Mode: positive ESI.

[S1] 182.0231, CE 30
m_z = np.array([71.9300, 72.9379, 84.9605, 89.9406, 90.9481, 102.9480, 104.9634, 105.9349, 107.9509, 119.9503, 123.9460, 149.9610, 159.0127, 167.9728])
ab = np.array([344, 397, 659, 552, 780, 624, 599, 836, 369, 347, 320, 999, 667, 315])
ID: Reads as inorganic or metal-containing ion. (p = 0.80). Retention 551 s.

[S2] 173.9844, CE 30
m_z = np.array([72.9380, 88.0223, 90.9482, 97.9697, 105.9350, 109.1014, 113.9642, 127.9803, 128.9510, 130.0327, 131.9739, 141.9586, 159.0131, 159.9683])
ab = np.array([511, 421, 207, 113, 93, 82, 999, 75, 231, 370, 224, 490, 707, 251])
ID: Reads as inorganic or metal-containing ion. (p = 0.80). Retention 552 s.

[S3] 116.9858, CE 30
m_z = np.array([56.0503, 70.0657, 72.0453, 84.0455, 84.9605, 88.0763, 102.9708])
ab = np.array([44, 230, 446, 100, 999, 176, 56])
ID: Mass differences fit CH4O to 84.9605. Retention 552 s.

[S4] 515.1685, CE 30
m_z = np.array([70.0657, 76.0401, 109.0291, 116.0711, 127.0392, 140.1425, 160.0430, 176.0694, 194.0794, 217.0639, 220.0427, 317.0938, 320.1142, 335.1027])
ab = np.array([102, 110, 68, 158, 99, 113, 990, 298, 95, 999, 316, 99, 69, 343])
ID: By mass alone: 127.0392 C6H7O3+, 116.0711 C5H10NO2+, 109.0291 C6H5O2+, 70.0657 C4H8N+. Retention 552 s.

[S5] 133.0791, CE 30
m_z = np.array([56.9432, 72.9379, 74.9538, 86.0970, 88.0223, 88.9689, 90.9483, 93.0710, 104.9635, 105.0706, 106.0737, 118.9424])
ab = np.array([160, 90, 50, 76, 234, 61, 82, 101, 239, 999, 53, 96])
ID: Tentative composition C5H13N2S+. Much of the strong signal is not assigned to this ion. Retention 552 s.

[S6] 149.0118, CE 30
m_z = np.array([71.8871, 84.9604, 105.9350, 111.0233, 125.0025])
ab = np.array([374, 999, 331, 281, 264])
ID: Reads as inorganic or metal-containing ion. (p = 0.80). Retention 552 s.

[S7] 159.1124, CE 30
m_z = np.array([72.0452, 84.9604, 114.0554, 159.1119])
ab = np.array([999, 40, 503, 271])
label = ["C3H6NO+", "", "C5H8NO2+", "precursor"]
ID: [M+H]+ of C7H14N2O2; best candidate, uncertain: N,N-dimethylmorpholine-4-carboxamide, CN(C)C(=O)N1CCOCC1. (p = 0.55). Retention 553 s.
Structure candidates for C7H14N2O2 [M+H]+, most likely first: 0.55 N,N-dimethylmorpholine-4-carboxamide, CN(C)C(=O)N1CCOCC1; 0.45 something else

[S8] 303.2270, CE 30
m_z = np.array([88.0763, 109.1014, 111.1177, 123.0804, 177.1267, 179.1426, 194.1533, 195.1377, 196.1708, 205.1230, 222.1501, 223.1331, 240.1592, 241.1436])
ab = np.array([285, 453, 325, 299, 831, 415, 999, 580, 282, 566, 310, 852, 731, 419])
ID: Tentative composition C15H31N2O4+. Another ion of the same compound would help confirm this. Retention 553 s.

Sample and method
Organism: Homo sapiens
Mass spectrometer: Agilent 6545 QTOF
Material: breast cancer cells
Strain: MDA-MB-231
Extract: 80% methanol
Genotype: control (empty vector)
This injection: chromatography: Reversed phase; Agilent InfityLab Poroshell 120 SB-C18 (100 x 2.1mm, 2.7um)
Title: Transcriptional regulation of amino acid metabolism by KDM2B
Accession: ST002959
